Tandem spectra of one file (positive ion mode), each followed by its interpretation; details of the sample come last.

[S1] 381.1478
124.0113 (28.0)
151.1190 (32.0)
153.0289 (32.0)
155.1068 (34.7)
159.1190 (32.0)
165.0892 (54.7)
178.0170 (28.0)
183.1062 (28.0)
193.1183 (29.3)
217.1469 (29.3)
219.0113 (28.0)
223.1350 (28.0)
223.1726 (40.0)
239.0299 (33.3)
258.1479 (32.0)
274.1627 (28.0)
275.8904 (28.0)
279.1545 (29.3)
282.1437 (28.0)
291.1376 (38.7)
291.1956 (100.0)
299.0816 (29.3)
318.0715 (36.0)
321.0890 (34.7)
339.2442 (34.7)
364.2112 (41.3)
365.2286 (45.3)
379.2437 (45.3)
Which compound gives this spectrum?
Tentative composition C17H26NaO8+. This ion alone may not settle the call. RT 5.5 min.

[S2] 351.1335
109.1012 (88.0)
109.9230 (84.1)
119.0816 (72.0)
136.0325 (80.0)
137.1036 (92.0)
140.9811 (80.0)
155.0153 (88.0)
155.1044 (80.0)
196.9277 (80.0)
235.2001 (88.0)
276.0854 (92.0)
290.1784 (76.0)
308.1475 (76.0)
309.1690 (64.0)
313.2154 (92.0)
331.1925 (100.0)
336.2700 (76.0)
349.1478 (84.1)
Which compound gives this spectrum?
Tentative composition C18H20N2NaO4+. This ion alone may not settle the call. RT 5.7 min.

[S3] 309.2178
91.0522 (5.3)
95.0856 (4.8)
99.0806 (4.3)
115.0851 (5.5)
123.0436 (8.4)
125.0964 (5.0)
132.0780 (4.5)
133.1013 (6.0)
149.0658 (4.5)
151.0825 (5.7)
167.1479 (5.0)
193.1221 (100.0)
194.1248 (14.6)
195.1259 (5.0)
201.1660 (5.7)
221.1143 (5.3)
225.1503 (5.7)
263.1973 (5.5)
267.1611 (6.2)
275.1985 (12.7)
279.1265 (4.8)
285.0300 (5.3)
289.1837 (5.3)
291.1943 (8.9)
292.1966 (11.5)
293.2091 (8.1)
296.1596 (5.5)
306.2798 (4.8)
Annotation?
C17H29N2O3+; most likely C17H28N2O3 as [M+H]+. No structure assigned. RT 5.8 min.
Peak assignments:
  91.0522 = C7H7+
  95.0856 = C7H11+
  99.0806 = C6H11O+
  115.0851 = C5H11N2O+
  123.0436 = C7H7O2+
  125.0964 = C8H13O+
  133.1013 = C10H13+
  193.1221 = C12H17O2+
  221.1143 = C13H17O3+ loss of C4H12N2

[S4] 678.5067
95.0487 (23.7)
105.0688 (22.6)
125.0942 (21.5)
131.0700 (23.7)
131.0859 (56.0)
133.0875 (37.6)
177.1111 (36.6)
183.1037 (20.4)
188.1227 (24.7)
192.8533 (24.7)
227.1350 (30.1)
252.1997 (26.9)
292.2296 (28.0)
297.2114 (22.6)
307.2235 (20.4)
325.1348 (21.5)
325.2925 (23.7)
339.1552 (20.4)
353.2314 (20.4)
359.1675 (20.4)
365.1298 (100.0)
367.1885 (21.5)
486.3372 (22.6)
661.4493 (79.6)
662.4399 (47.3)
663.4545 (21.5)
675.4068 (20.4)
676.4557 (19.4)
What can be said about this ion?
Tentative composition C36H73NO8P+. This scan alone may not settle the call. RT 6.4 min.

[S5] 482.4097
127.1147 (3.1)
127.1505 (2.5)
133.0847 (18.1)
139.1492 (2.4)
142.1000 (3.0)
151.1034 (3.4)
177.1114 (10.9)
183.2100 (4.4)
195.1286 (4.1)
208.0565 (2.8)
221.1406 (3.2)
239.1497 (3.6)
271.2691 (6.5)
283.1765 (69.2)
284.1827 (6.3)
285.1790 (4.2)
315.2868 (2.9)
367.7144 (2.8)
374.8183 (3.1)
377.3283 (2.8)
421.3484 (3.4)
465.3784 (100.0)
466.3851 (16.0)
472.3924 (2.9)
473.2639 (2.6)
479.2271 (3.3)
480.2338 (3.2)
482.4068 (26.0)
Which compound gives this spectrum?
C25H56NO7+; most likely C25H52O7 as [M+NH4]+. No structure assigned. Likely class: Organooxygen compounds. RT 6.8 min.
Chance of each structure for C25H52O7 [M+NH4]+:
  CCCCCCCCCCCCCOCCOCCOCCOCCOCCOCCO (0.33)
  CC(C)CCCCCCCCCCOCCOCCOCCOCCOCCOCCO (0.15)
  not listed (0.52)
Peak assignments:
  183.2100 = C13H27+
  283.1765 = C12H27O7+
  465.3784 = C25H53O7+ loss of NH3
  482.4068 = C25H56NO7+ (precursor)

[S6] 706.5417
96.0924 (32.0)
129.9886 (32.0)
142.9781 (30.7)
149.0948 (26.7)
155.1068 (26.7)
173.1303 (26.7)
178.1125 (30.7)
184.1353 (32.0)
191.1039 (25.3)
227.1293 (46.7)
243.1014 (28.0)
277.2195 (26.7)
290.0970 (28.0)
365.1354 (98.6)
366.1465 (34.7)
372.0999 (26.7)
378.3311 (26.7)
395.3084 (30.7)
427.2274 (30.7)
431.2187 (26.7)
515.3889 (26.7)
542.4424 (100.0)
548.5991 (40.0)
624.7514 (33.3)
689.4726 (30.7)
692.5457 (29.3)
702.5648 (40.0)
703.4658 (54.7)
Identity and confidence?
Tentatively the lipid PC 30:0 (C38H76NO8P, [M+H]+). This scan alone may not settle the call. RT 7.9 min.
Peak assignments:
  149.0948 = C10H13O+
  155.1068 = C9H15O2+
  173.1303 = C13H17+
  191.1039 = C12H15O2+
  243.1014 = C15H15O3+
  378.3311 = C24H44NO2+

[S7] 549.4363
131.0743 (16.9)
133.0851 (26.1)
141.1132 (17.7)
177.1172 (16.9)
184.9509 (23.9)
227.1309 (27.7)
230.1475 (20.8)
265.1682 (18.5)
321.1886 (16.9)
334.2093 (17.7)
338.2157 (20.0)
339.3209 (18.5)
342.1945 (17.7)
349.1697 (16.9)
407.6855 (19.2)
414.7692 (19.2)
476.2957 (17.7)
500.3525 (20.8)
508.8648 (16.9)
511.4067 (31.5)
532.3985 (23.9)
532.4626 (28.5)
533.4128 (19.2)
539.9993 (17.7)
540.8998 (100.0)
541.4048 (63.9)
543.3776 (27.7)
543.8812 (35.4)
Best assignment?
Tentative composition C30H61O8+. This ion alone may not settle the call. RT 8.3 min.

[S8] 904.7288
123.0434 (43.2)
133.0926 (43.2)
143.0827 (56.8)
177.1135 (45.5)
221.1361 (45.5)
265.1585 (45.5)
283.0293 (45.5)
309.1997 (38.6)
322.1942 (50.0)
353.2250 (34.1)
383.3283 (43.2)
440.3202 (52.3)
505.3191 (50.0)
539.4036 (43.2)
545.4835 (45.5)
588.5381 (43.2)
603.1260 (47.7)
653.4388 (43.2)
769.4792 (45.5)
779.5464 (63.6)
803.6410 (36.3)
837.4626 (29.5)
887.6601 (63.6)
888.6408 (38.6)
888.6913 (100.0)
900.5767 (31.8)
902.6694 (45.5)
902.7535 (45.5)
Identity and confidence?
Tentative composition C58H98NO6+. This scan alone may not settle the call. RT 8.4 min.

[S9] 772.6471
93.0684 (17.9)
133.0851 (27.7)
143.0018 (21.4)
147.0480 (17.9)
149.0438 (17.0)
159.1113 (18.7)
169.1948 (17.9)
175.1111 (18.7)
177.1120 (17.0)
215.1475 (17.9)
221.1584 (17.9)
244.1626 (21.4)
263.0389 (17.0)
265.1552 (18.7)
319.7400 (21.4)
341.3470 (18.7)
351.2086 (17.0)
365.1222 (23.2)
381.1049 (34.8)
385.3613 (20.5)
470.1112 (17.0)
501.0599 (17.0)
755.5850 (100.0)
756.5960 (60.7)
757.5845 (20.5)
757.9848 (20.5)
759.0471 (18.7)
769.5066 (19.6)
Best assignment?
Tentative composition C48H86NO6+. RT 8.5 min.

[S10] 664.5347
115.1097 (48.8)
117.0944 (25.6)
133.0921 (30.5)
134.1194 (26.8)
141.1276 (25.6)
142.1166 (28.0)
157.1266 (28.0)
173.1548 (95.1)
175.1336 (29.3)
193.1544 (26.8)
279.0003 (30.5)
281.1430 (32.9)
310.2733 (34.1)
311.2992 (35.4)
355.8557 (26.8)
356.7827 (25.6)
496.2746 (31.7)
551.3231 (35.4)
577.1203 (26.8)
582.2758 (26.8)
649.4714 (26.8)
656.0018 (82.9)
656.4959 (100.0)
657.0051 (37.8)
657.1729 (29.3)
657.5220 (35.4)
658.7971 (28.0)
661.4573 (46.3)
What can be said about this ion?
Tentative composition C36H74NO9+. This scan alone may not settle the call. RT 9.2 min.

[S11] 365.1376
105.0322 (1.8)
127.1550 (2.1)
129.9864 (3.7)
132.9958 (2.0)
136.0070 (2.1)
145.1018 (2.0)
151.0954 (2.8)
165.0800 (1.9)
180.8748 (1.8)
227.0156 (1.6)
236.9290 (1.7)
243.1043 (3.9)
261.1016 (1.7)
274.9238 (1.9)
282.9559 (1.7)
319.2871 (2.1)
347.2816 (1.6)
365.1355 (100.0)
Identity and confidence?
Tentative composition C20H22NaO5+. This scan alone may not settle the call. RT 9.5 min.

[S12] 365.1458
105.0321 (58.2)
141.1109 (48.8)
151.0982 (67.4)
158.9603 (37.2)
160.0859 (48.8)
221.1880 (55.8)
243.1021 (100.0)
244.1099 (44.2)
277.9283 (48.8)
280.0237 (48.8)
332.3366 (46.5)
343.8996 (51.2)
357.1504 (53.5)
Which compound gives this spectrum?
Tentative composition C19H22N2NaO4+. This ion alone may not settle the call. RT 9.6 min.

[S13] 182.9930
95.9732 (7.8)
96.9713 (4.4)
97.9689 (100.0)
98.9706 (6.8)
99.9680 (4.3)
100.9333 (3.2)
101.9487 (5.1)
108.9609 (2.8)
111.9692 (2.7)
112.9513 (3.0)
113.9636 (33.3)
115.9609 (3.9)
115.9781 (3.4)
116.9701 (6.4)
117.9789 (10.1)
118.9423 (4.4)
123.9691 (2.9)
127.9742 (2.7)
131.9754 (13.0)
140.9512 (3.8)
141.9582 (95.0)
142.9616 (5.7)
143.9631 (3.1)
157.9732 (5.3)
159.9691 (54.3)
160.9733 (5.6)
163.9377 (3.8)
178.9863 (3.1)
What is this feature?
Likely inorganic or metal-containing ion. RT 10.0 min.

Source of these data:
Organism or sample type: Homo sapiens
Instrument: maXis
Preparation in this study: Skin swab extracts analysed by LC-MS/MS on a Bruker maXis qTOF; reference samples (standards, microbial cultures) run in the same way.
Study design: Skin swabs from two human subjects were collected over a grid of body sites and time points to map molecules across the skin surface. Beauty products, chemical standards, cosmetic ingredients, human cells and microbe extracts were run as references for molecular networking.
Material: skin swab
Study: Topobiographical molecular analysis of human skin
